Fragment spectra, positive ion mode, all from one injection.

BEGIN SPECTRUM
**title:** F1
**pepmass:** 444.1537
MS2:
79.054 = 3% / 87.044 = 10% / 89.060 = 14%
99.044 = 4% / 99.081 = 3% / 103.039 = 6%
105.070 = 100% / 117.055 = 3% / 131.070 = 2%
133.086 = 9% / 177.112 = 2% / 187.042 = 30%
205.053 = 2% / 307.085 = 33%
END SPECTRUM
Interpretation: Formula candidates: C16H30NO11S+ (score 0.37, explains 100%). Low-mass fragments fit 105.070 C8H9+, 103.039 C4H7O3+, 89.060 C4H9O2+, 87.044 C4H7O2+. Eluted at 291 s.

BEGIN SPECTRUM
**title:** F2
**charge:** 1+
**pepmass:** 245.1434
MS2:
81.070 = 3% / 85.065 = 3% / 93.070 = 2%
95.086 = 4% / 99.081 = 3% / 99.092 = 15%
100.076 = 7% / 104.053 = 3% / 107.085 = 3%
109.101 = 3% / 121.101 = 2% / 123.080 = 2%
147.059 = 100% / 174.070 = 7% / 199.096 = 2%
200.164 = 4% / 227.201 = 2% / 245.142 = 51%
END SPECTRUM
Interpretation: Formula candidates: C10H21N4OS+ (score 0.19, explains 79%). Low-mass fragments fit 100.076 C5H10NO+, 99.092 C5H11N2+. Eluted at 392 s.

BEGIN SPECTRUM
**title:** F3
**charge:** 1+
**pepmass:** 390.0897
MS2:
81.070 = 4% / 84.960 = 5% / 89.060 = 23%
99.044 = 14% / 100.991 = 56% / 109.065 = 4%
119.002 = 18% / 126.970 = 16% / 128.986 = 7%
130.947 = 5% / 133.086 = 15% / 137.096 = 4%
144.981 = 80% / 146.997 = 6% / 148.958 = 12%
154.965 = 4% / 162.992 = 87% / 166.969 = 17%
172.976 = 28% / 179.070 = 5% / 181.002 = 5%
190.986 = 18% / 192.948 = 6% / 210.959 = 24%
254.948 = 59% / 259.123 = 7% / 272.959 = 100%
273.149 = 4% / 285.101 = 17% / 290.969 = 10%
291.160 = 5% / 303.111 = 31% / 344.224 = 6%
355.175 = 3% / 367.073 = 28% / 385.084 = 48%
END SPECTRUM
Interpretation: Likely calcium adduct ion: CaC14H24NO7S+. Eluted at 406 s.

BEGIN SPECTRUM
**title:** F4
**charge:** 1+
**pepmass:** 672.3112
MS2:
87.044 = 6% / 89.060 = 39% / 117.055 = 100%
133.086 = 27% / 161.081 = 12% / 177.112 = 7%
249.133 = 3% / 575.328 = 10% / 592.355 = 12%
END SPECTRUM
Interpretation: Formula candidates: C25H54NO17S+ (score 0.09, explains 100%). Losses from the precursor: SO3 to 592.355. Low-mass fragments fit 161.081 C7H13O4+, 117.055 C5H9O3+, 89.060 C4H9O2+, 87.044 C4H7O2+. Eluted at 298 s.

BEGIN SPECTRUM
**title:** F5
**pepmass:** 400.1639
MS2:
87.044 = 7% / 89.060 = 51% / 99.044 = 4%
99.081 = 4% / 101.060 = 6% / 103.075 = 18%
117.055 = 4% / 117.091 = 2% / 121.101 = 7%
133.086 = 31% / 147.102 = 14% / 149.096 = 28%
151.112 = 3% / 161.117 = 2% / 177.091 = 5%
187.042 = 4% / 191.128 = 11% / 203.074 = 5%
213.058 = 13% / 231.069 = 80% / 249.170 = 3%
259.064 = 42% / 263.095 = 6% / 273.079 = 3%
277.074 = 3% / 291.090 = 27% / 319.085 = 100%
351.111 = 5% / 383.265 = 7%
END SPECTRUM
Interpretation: Low-mass fragments fit 149.096 C10H13O+, 147.102 C7H15O3+, 121.101 C9H13+, 103.075 C5H11O2+, 101.060 C5H9O2+, 89.060 C4H9O2+, 87.044 C4H7O2+. Eluted at 319 s.

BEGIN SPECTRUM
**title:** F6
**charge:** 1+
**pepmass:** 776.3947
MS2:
87.044 = 18% (C4H7O2+) / 89.060 = 100% (C4H9O2+) / 117.091 = 2%
131.070 = 5% (C6H11O3+) / 133.086 = 63% / 175.097 = 3%
177.112 = 15% (C8H17O4+) / 221.139 = 3% / 679.412 = 11% (C30H63O16+ loss of H3NO3S)
696.438 = 7%
END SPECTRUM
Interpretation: Tentatively O=S(=O)(O)OCCOCCOCCOCCOCCOCCOCCOCCOCCOCCOCCOCCOCCOCCOCCO (C30H62O19S, [M+NH4]+). Eluted at 285 s.
Ranked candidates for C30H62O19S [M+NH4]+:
0.52 O=S(=O)(O)OCCOCCOCCOCCOCCOCCOCCOCCOCCOCCOCCOCCOCCOCCOCCO
0.48 none of these

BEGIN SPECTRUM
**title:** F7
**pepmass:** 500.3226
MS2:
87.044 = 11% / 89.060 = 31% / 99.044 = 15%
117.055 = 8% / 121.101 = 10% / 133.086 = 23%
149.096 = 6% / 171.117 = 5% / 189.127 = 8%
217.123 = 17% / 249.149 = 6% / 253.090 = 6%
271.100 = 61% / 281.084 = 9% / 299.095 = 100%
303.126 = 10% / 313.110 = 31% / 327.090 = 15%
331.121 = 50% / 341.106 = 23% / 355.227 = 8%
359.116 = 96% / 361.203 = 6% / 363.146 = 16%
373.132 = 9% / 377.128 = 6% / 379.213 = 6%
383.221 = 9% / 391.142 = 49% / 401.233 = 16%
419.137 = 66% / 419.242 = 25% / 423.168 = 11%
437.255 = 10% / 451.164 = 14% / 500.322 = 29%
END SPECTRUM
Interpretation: Low-mass fragments fit 171.117 C13H15+, 149.096 C10H13O+, 121.101 C9H13+, 117.055 C5H9O3+, 99.044 C5H7O2+, 89.060 C4H9O2+, 87.044 C4H7O2+. Eluted at 399 s.

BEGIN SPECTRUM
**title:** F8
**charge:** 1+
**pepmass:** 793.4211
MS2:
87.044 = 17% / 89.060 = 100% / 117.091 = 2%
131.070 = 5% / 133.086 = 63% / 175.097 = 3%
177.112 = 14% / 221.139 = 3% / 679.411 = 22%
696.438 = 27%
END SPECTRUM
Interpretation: Low-mass fragments fit 89.060 C4H9O2+, 87.044 C4H7O2+. Eluted at 285 s.

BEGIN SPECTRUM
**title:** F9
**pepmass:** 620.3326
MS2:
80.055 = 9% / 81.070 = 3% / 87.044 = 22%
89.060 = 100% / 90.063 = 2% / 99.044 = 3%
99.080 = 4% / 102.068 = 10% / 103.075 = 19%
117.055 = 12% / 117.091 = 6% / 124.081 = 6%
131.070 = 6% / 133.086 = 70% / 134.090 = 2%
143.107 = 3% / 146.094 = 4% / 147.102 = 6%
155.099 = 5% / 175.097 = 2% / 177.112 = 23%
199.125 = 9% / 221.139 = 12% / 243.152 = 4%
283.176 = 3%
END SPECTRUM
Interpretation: Low-mass fragments fit 147.102 C7H15O3+, 131.070 C6H11O3+, 117.091 C6H13O2+, 117.055 C5H9O3+, 103.075 C5H11O2+, 89.060 C4H9O2+, 87.044 C4H7O2+. Eluted at 380 s.

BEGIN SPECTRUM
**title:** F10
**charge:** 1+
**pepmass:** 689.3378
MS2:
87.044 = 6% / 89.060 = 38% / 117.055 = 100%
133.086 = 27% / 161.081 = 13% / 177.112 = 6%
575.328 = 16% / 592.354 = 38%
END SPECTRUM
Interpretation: Formula candidates: C37H55O8P2+ (score 0.11, explains 100%). Low-mass fragments fit 161.081 C7H13O4+, 117.055 C5H9O3+, 89.060 C4H9O2+, 87.044 C4H7O2+. Eluted at 298 s.

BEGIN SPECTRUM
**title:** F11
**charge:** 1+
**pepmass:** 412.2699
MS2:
81.070 = 5% (C6H9+) / 87.044 = 18% (C4H7O2+) / 89.060 = 15%
93.070 = 5% (C7H9+) / 95.049 = 7% (C6H7O+) / 95.086 = 5% (C7H11+)
99.044 = 13% (C5H7O2+) / 107.086 = 34% (C8H11+) / 109.101 = 5% (C8H13+)
115.075 = 5% (C6H11O2+) / 121.101 = 5% (C9H13+) / 133.086 = 11%
135.081 = 7% (C9H11O+) / 137.096 = 20% (C9H13O+) / 149.096 = 8% (C10H13O+)
159.117 = 4% (C12H15+) / 167.107 = 91% (C10H15O2+) / 181.086 = 22% (C10H13O3+)
191.107 = 4% (C12H15O2+) / 199.148 = 7% (C15H19+) / 241.196 = 19%
257.118 = 9% / 257.190 = 57% / 285.185 = 100% (C19H25O2+ loss of C3H13NO4)
287.201 = 19% (C19H27O2+ loss of C3H11NO4) / 299.165 = 8% (C19H23O3+ loss of C3H15NO3) / 303.196 = 16% (C19H27O3+ loss of C3H11NO3)
313.217 = 6% (C21H29O2+ loss of CH9NO4) / 331.156 = 5% / 331.191 = 99% (C20H27O4+ loss of C2H11NO2)
331.227 = 10% (C21H31O3+ loss of CH7NO3) / 349.165 = 5% / 349.201 = 66% (C20H29O5+ loss of C2H9NO)
367.213 = 14% / 377.159 = 5% / 377.198 = 8%
END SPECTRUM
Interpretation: Ion C22H38NO6+, likely [M+NH4]+ of C22H34O6; structure open. Eluted at 405 s.

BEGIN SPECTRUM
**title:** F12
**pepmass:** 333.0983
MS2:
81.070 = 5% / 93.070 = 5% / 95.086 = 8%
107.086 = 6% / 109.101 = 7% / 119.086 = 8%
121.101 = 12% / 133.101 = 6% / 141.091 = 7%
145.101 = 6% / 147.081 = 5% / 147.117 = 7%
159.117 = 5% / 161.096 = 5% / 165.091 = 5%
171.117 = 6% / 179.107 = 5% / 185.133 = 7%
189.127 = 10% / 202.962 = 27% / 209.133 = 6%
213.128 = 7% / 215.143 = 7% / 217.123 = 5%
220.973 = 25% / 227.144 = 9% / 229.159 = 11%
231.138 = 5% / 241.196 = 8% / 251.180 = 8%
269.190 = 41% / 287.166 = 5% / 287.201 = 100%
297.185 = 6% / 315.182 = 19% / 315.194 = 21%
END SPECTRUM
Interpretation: Low-mass fragments fit 171.117 C13H15+, 165.091 C10H13O2+, 147.117 C11H15+, 145.101 C11H13+, 141.091 C8H13O2+, 121.101 C9H13+, 119.086 C9H11+, 109.101 C8H13+, 107.086 C8H11+, 95.086 C7H11+, 81.070 C6H9+. Eluted at 407 s.

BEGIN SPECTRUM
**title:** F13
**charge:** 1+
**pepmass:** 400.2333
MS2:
89.060 = 15% (C4H9O2+) / 99.044 = 6% (C5H7O2+) / 101.060 = 13% (C5H9O2+)
107.086 = 10% (C8H11+) / 109.101 = 5% (C8H13+) / 133.086 = 10%
135.081 = 6% (C9H11O+) / 147.117 = 5% (C11H15+) / 149.096 = 4% (C10H13O+)
151.112 = 4% (C10H15O+) / 157.101 = 8% (C12H13+) / 163.112 = 7% (C11H15O+)
165.091 = 4% / 167.107 = 13% (C10H15O2+) / 175.112 = 6% (C12H15O+)
189.128 = 7% (C13H17O+) / 203.106 = 5% (C13H15O2+ loss of C7H19NO5) / 217.123 = 10% (C14H17O2+ loss of C6H17NO5)
221.118 = 14% (C13H17O3+ loss of C7H17NO4) / 231.139 = 8% / 235.133 = 18% (C14H19O3+ loss of C6H15NO4)
245.117 = 8% / 255.175 = 6% (C18H23O+ loss of C2H11NO6) / 263.128 = 100%
273.185 = 9% (C18H25O2+ loss of C2H9NO5) / 283.170 = 8% (C19H23O2+ loss of CH11NO5) / 291.123 = 71%
291.193 = 9% / 301.180 = 29% (C19H25O3+ loss of CH9NO4) / 302.284 = 8%
309.133 = 5% / 319.190 = 24% (C19H27O4+ loss of CH7NO3) / 329.175 = 6% (C20H25O4+ loss of H9NO3)
347.186 = 81% (C20H27O5+ loss of 2 H2O + NH3) / 347.221 = 4% / 365.197 = 15% (C20H29O6+ loss of H2O + NH3)
END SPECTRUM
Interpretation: Ion C20H34NO7+, likely [M+NH4]+ of C20H30O7; structure open. Eluted at 432 s.

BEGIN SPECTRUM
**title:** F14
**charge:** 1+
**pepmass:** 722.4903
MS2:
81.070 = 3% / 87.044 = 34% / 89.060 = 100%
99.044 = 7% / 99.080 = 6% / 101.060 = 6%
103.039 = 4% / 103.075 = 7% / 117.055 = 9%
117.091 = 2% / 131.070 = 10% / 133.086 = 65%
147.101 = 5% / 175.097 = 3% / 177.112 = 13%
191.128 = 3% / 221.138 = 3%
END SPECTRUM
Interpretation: Low-mass fragments fit 147.101 C7H15O3+, 131.070 C6H11O3+, 117.055 C5H9O3+, 103.075 C5H11O2+, 101.060 C5H9O2+, 99.080 C6H11O+, 99.044 C5H7O2+, 89.060 C4H9O2+, 87.044 C4H7O2+. Eluted at 395 s.

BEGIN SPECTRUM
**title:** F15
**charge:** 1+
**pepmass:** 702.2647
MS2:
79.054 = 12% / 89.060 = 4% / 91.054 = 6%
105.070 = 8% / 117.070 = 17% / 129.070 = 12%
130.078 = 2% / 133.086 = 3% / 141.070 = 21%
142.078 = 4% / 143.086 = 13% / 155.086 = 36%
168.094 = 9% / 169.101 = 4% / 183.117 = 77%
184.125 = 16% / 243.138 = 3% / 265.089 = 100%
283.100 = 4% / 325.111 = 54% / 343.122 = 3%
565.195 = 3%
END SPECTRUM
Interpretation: Low-mass fragments fit 155.086 C12H11+, 143.086 C11H11+, 141.070 C11H9+, 129.070 C10H9+, 117.070 C9H9+, 105.070 C8H9+, 91.054 C7H7+, 79.054 C6H7+. Eluted at 408 s.

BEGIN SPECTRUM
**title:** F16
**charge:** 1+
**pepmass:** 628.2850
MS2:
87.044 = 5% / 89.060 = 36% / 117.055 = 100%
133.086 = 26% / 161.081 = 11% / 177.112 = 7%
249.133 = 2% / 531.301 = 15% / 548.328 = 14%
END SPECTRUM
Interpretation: Formula candidates: C23H50NO16S+ (score 0.09, explains 100%). Losses from the precursor: SO3 to 548.328. Low-mass fragments fit 161.081 C7H13O4+, 117.055 C5H9O3+, 89.060 C4H9O2+. Eluted at 288 s.

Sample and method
Source given for the study: environmental samples
Mass spectrometer: Q Exactive
Study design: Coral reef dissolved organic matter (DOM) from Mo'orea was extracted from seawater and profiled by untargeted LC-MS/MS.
Setting: coral reef, Mo'orea
Material: seawater DOM (PPL extract)
Method: Q Exactive LC-MS/MS, PPL extract
Project: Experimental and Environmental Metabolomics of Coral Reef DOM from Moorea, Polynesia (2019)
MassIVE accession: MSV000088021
